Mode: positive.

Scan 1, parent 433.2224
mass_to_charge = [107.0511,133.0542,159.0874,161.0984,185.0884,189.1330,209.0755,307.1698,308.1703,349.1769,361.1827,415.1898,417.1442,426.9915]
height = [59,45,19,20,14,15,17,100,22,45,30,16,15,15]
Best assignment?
Ion formula probably C24H33O7+. This scan alone may not settle the call. Much of the strong signal is not assigned to this ion. Elutes at 225 s.

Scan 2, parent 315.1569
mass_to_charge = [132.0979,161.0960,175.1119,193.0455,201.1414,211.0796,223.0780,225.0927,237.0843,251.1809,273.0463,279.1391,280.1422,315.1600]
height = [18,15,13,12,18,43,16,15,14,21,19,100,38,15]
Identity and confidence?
Composition C19H23O4+; not identified further. This scan alone may not settle the call. Much of the strong signal is not assigned to this ion. Elutes at 215 s.

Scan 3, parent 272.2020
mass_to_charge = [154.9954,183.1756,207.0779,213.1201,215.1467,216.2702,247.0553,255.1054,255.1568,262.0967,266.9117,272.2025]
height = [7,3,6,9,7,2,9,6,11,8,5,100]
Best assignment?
Composition C18H26NO+; not identified further. This scan alone may not settle the call. Elutes at 216 s.

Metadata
Source: Homo sapiens
Acquired on: maXis
Preparation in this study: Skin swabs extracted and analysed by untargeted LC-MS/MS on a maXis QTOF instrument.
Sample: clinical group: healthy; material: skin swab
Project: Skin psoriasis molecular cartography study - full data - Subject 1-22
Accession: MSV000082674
